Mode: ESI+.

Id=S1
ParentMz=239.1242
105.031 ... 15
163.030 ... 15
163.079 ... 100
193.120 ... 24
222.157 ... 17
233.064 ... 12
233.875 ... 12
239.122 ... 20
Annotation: Best ion formula, uncertain: C11H20NaO4+. This ion alone may not settle the call. Much of the strong signal is not assigned to this ion. Observed at 3.8 min.

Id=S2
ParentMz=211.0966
105.033 ... 27 "C7H5O+ benzoyl"
106.037 ... 6
121.083 ... 5
123.043 ... 6 "C7H7O2+ (*OC(=O)c1ccccc1)"
149.034 ... 11
149.059 ... 100 "C9H9O2+ (*CCOC(=O)c1ccccc1)"
150.068 ... 13
187.946 ... 7
193.084 ... 8 "C11H13O3+ (H2O lost)"
211.095 ... 9 "precursor"
Annotation: Likely 2-(2-Hydroxyethoxy)ethyl benzoate, O=C(OCCOCCO)c1ccccc1 (C11H14O4, [M+H]+). Class: Benzene and substituted derivatives. Observed at 3.1 min.
Structure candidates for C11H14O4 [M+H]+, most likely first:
2-(2-Hydroxyethoxy)ethyl benzoate, O=C(OCCOCCO)c1ccccc1 (0.74)
other (0.26)

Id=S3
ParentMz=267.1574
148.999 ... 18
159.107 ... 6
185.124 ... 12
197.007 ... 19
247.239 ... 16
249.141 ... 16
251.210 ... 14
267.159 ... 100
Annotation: Best ion formula, uncertain: C15H23O4+. This scan alone may not settle the call. Observed at 3.4 min.

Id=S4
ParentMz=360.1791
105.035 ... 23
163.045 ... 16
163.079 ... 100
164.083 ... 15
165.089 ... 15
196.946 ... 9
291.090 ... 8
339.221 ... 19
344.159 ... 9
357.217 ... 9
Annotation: Composition C20H26NO5+; not identified further. This scan alone may not settle the call. Much of the strong signal is not assigned to this ion. Observed at 3.9 min.

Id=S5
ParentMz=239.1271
85.095 ... 14
95.087 ... 17 "C7H11+"
105.030 ... 13
117.086 ... 14
133.024 ... 16
163.048 ... 42
163.076 ... 100 "C10H11O2+ (C3H8O2 lost)"
164.071 ... 14
165.090 ... 13 "C10H13O2+ (C3H6O2 lost)"
Annotation: C13H19O4+; most likely C13H18O4 as [M+H]+. No structure assigned. Class: Benzene and substituted derivatives. This scan alone may not settle the call. Observed at 3.8 min.
Structure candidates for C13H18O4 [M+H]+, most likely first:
1-(2-hydroxypropoxy)propan-2-yl benzoate, CC(O)COCC(C)OC(=O)c1ccccc1 (0.30)
3-(3-hydroxypropoxy)propyl benzoate, O=C(OCCCOCCCO)c1ccccc1 (0.11)
2-(2-hydroxypropoxy)propyl benzoate, CC(O)COC(C)COC(=O)c1ccccc1 (0.05)
1-(1-hydroxypropan-2-yloxy)propan-2-yl benzoate, CC(CO)OCC(C)OC(=O)c1ccccc1 (0.05)
2-(1-hydroxypropan-2-yloxy)propyl benzoate, CC(CO)OC(C)COC(=O)c1ccccc1 (0.03)
other (0.46)

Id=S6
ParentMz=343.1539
105.036 ... 26
106.029 ... 3
159.119 ... 2
163.076 ... 100 "C10H11O2+"
164.039 ... 4
164.077 ... 13
196.998 ... 3
222.125 ... 2
223.102 ... 4
226.938 ... 2
Annotation: [M+H]+ of C20H22O5; best candidate, uncertain: Di(propylene glycol) dibenzoate, CC(COCC(C)OC(=O)c1ccccc1)OC(=O)c1ccccc1. This scan alone may not settle the call. Observed at 2.6 min.
Structure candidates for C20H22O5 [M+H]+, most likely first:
Di(propylene glycol) dibenzoate, CC(COCC(C)OC(=O)c1ccccc1)OC(=O)c1ccccc1 (0.59)
2-(2-benzoyloxypropoxy)propyl benzoate, CC(COC(=O)c1ccccc1)OCC(C)OC(=O)c1ccccc1 (0.08)
3-(3-benzoyloxypropoxy)propyl benzoate, O=C(OCCCOCCCOC(=O)c1ccccc1)c1ccccc1 (0.06)
other (0.27)

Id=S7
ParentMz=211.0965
105.034 ... 71 "C7H5O+"
123.048 ... 9
123.083 ... 7
149.039 ... 23
149.059 ... 100 "C9H9O2+ (C2H6O2 lost)"
161.986 ... 10
205.042 ... 8
Annotation: C11H15O4+; most likely C11H14O4 as [M+H]+. No structure assigned. Observed at 3.7 min.
Structure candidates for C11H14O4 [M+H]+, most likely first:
2-(2-Hydroxyethoxy)ethyl benzoate, O=C(OCCOCCO)c1ccccc1 (0.19)
2-(methoxymethoxy)ethyl benzoate, COCOCCOC(=O)c1ccccc1 (0.05)
other (0.76)

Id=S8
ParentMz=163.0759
105.035 ... 75 "C7H5O+ (C3H6O lost)"
139.971 ... 6
163.075 ... 100 "precursor"
Annotation: Composition C10H11O2+; not identified further. This scan alone may not settle the call. Observed at 2.6 min.
Structure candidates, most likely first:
Allyl benzoate, C=CCOC(=O)c1ccccc1 as [M+H]+ (0.34)
Benzoylacetone, CC(=O)CC(=O)c1ccccc1 as [M+H]+ (0.10)
3-hydroxypropyl benzoate, O=C(OCCCO)c1ccccc1 as [M+H-H2O]+ (0.05)
other (0.51)

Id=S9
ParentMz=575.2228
105.016 ... 4
233.077 ... 16 "C11H14NaO4+"
261.115 ... 24 "C15H17O4+"
337.106 ... 68
338.043 ... 3
338.111 ... 12
339.225 ... 5
365.080 ... 13
365.133 ... 100 "C20H22NaO5+"
366.129 ... 27
Annotation: C31H36NaO9+; most likely C31H36O9 as [M+Na]+. No structure assigned. Observed at 3.2 min.

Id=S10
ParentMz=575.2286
261.104 ... 32
262.085 ... 5
262.111 ... 9
337.106 ... 67
338.103 ... 7
339.135 ... 7
365.061 ... 13 "C18H14NaO7+"
365.138 ... 100
366.140 ... 30
367.143 ... 7
Annotation: C31H36NaO9+; most likely C31H36O9 as [M+Na]+. No structure assigned. This scan alone may not settle the call. Observed at 3.7 min.

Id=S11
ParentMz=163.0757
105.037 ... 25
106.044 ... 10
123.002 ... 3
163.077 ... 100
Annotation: Best ion formula, uncertain: C10H11O2+. May be an in-source fragment. Observed at 3.8 min.

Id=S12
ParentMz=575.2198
233.079 ... 11
234.076 ... 4
243.101 ... 6
261.033 ... 5
261.108 ... 39 "C13H18NaO4+"
262.112 ... 7
337.106 ... 100
338.112 ... 15
365.132 ... 90 "C20H22NaO5+"
366.138 ... 14
Annotation: C31H36NaO9+; most likely C31H36O9 as [M+Na]+. No structure assigned. Observed at 2.0 min.

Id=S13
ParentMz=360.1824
163.075 ... 100 "C10H11O2+"
186.103 ... 7
253.245 ... 4
265.251 ... 8
285.075 ... 8
339.223 ... 14
342.863 ... 9
344.227 ... 8
Annotation: Best ion formula, uncertain: C20H26NO5+. This scan alone may not settle the call. Observed at 4.4 min.

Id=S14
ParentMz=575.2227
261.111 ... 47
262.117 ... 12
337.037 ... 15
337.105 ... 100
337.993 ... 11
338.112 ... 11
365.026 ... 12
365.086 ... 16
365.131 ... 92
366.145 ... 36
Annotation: C31H36NaO9+; most likely C31H36O9 as [M+Na]+. No structure assigned. Observed at 4.3 min.

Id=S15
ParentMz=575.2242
233.074 ... 11
261.110 ... 25
262.104 ... 6
337.029 ... 5 "C16H10NaO7+"
337.091 ... 43
338.101 ... 10
339.105 ... 4
365.138 ... 100
366.092 ... 6
366.140 ... 22
Annotation: C31H36NaO9+; most likely C31H36O9 as [M+Na]+. No structure assigned. This scan alone may not settle the call. Observed at 3.2 min.

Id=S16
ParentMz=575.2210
233.072 ... 7
261.108 ... 49 "C13H18NaO4+"
262.117 ... 14
337.042 ... 7
337.105 ... 62
338.107 ... 16
365.057 ... 8
365.136 ... 100
366.095 ... 10
366.135 ... 24
Annotation: C31H36NaO9+; most likely C31H36O9 as [M+Na]+. No structure assigned. Observed at 3.7 min.

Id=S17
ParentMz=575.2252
233.089 ... 6
243.079 ... 5
261.109 ... 43 "C13H18NaO4+"
262.116 ... 18
337.101 ... 73 "C18H18NaO5+"
338.103 ... 30
365.131 ... 100
366.107 ... 12
366.140 ... 38
367.147 ... 6
Annotation: C31H36NaO9+; most likely C31H36O9 as [M+Na]+. No structure assigned. Observed at 2.6 min.

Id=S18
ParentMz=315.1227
105.034 ... 16 "C7H5O+ benzoyl"
148.945 ... 2
148.993 ... 2
149.060 ... 100 "C9H9O2+ (*CCOC(=O)c1ccccc1)"
150.067 ... 14
239.232 ... 2
Annotation: Likely Diethylene glycol dibenzoate, O=C(OCCOCCOC(=O)c1ccccc1)c1ccccc1 (C18H18O5, [M+H]+). Observed at 4.2 min.
Structure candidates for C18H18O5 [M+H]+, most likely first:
Diethylene glycol dibenzoate, O=C(OCCOCCOC(=O)c1ccccc1)c1ccccc1 (0.84)
other (0.16)

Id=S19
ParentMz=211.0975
105.034 ... 55 "C7H5O+ benzoyl"
106.033 ... 7
106.047 ... 7
142.006 ... 13
149.060 ... 100 "C9H9O2+ (*CCOC(=O)c1ccccc1)"
164.075 ... 7
211.096 ... 11 "precursor"
Annotation: Likely 2-(2-Hydroxyethoxy)ethyl benzoate, O=C(OCCOCCO)c1ccccc1 (C11H14O4, [M+H]+). Class: Benzene and substituted derivatives. Observed at 2.0 min.
Structure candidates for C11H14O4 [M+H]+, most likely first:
2-(2-Hydroxyethoxy)ethyl benzoate, O=C(OCCOCCO)c1ccccc1 (0.74)
other (0.26)

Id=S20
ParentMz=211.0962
105.036 ... 21
106.033 ... 15
143.995 ... 9
149.010 ... 17
149.032 ... 24
149.058 ... 100 "C9H9O2+ (*CCOC(=O)c1ccccc1)"
Annotation: Likely 2-(2-Hydroxyethoxy)ethyl benzoate, O=C(OCCOCCO)c1ccccc1 (C11H14O4, [M+H]+). Class: Benzene and substituted derivatives. This scan alone may not settle the call. Observed at 2.0 min.
Structure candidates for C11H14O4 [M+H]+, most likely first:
2-(2-Hydroxyethoxy)ethyl benzoate, O=C(OCCOCCO)c1ccccc1 (0.77)
other (0.23)

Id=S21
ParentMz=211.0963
84.960 ... 7
105.033 ... 35 "C7H5O+ benzoyl"
149.028 ... 12
149.060 ... 100 "C9H9O2+ (*CCOC(=O)c1ccccc1)"
150.060 ... 33
164.928 ... 8
Annotation: Likely 2-(2-Hydroxyethoxy)ethyl benzoate, O=C(OCCOCCO)c1ccccc1 (C11H14O4, [M+H]+). Class: Benzene and substituted derivatives. Observed at 3.7 min.
Structure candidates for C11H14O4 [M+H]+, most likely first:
2-(2-Hydroxyethoxy)ethyl benzoate, O=C(OCCOCCO)c1ccccc1 (0.74)
other (0.26)

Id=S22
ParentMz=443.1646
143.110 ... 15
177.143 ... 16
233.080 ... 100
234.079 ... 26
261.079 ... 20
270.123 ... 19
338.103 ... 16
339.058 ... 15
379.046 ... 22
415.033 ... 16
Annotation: Composition C22H28NaO8+; not identified further. This scan alone may not settle the call. Observed at 3.5 min.

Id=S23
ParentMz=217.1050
105.034 ... 100 "C7H5O+"
178.980 ... 11
197.009 ... 20
215.023 ... 62
Annotation: Best ion formula, uncertain: C10H17O5+. This ion alone may not settle the call. Observed at 2.2 min.

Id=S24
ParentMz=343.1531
105.033 ... 10 "C7H5O+"
106.038 ... 3
139.106 ... 2
163.076 ... 100 "C10H11O2+"
164.056 ... 4
164.080 ... 16
341.160 ... 2
Annotation: [M+H]+ of C20H22O5; a weak lead is Di(propylene glycol) dibenzoate, CC(COCC(C)OC(=O)c1ccccc1)OC(=O)c1ccccc1 or something close to it. This scan alone may not settle the call. Observed at 2.5 min.
Structure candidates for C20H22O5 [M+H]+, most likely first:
Di(propylene glycol) dibenzoate, CC(COCC(C)OC(=O)c1ccccc1)OC(=O)c1ccccc1 (0.40)
2-(2-benzoyloxypropoxy)propyl benzoate, CC(COC(=O)c1ccccc1)OCC(C)OC(=O)c1ccccc1 (0.08)
3-(3-benzoyloxypropoxy)propyl benzoate, O=C(OCCCOCCCOC(=O)c1ccccc1)c1ccccc1 (0.06)
other (0.46)

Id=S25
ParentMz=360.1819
105.037 ... 23
106.034 ... 12
160.975 ... 14
163.074 ... 100 "C10H11O2+"
164.081 ... 9
165.057 ... 10
190.047 ... 9
205.906 ... 7
300.982 ... 9
337.209 ... 10
Annotation: Best ion formula, uncertain: C20H26NO5+. Observed at 2.7 min.
Structure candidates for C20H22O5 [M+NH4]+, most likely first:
Di(propylene glycol) dibenzoate, CC(COCC(C)OC(=O)c1ccccc1)OC(=O)c1ccccc1 (0.29)
2-(2-benzoyloxypropoxy)propyl benzoate, CC(COC(=O)c1ccccc1)OCC(C)OC(=O)c1ccccc1 (0.19)
2-(1-benzoyloxypropan-2-yloxy)propyl benzoate, CC(COC(=O)c1ccccc1)OC(C)COC(=O)c1ccccc1 (0.06)
3-(3-benzoyloxypropoxy)propyl benzoate, O=C(OCCCOCCCOC(=O)c1ccccc1)c1ccccc1 (0.04)
other (0.42)

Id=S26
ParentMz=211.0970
105.033 ... 56 "C7H5O+ benzoyl"
106.041 ... 8
111.120 ... 7
149.059 ... 100 "C9H9O2+ (*CCOC(=O)c1ccccc1)"
150.059 ... 11
155.993 ... 7
179.001 ... 7
185.010 ... 10
197.012 ... 6
199.052 ... 12
Annotation: Likely 2-(2-Hydroxyethoxy)ethyl benzoate, O=C(OCCOCCO)c1ccccc1 (C11H14O4, [M+H]+). Class: Benzene and substituted derivatives. This scan alone may not settle the call. Observed at 3.7 min.
Structure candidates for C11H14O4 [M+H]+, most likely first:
2-(2-Hydroxyethoxy)ethyl benzoate, O=C(OCCOCCO)c1ccccc1 (0.77)
other (0.23)

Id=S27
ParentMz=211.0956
105.034 ... 50 "C7H5O+ benzoyl"
148.982 ... 10
149.026 ... 7
149.061 ... 100 "C9H9O2+ (*CCOC(=O)c1ccccc1)"
150.067 ... 15
166.996 ... 7
Annotation: Likely 2-(2-Hydroxyethoxy)ethyl benzoate, O=C(OCCOCCO)c1ccccc1 (C11H14O4, [M+H]+). Class: Benzene and substituted derivatives. Observed at 4.2 min.
Structure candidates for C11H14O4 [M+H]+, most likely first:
2-(2-Hydroxyethoxy)ethyl benzoate, O=C(OCCOCCO)c1ccccc1 (0.75)
other (0.25)

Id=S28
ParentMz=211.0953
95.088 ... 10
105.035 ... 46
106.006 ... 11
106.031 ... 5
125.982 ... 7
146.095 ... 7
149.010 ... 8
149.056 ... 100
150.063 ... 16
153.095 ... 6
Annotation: Composition C11H15O4+; not identified further. This scan alone may not settle the call. Much of the strong signal is not assigned to this ion. Observed at 3.1 min.

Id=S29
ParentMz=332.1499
105.037 ... 13
127.152 ... 7
141.173 ... 6
149.061 ... 100 "C9H9O2+"
150.061 ... 10
160.971 ... 5
215.024 ... 5
220.018 ... 5
261.113 ... 5 "C15H17O4+ (C3H5NO lost)"
315.127 ... 10
Annotation: Composition C18H22NO5+; not identified further. This scan alone may not settle the call. Observed at 3.1 min.
Structure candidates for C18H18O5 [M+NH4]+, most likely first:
Diethylene glycol dibenzoate, O=C(OCCOCCOC(=O)c1ccccc1)c1ccccc1 (0.30)
other (0.70)

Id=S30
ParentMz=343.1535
105.012 ... 2
105.034 ... 20 "C7H5O+"
149.034 ... 2
162.999 ... 2
163.077 ... 100 "C10H11O2+"
164.041 ... 4
164.080 ... 13
217.078 ... 3
Annotation: [M+H]+ of C20H22O5; best candidate, uncertain: Di(propylene glycol) dibenzoate, CC(COCC(C)OC(=O)c1ccccc1)OC(=O)c1ccccc1. This scan alone may not settle the call. Observed at 3.7 min.
Structure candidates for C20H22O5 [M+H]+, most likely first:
Di(propylene glycol) dibenzoate, CC(COCC(C)OC(=O)c1ccccc1)OC(=O)c1ccccc1 (0.59)
2-(2-benzoyloxypropoxy)propyl benzoate, CC(COC(=O)c1ccccc1)OCC(C)OC(=O)c1ccccc1 (0.03)
other (0.38)

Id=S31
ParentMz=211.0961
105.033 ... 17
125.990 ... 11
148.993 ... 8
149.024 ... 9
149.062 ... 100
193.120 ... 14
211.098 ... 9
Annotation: Composition C11H15O4+; not identified further. This scan alone may not settle the call. Much of the strong signal is not assigned to this ion. Observed at 4.2 min.

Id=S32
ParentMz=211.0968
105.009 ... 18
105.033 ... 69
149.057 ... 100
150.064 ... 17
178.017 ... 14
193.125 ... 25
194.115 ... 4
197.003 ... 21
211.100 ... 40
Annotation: Composition C11H15O4+; not identified further. This scan alone may not settle the call. Much of the strong signal is not assigned to this ion. Observed at 2.5 min.

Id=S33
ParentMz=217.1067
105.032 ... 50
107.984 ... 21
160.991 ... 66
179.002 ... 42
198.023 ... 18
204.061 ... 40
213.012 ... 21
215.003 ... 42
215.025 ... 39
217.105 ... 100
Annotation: Best ion formula, uncertain: C10H17O5+. This ion alone may not settle the call. Much of the strong signal is not assigned to this ion. Observed at 2.6 min.

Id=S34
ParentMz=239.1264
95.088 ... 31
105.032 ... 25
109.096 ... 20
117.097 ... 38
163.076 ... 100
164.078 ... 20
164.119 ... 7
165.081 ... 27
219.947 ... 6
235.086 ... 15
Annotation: Composition C13H19O4+; not identified further. This scan alone may not settle the call. Observed at 3.2 min.

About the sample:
Acquired on: maXis
Study design: Skin swabs from human donor bodies decomposing outdoors at three facilities across seasons were profiled by untargeted LC-MS/MS. The study links metabolite changes during decomposition with microbial communities and aims to support postmortem interval prediction.
Method: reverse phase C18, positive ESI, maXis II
Run type: blank
Data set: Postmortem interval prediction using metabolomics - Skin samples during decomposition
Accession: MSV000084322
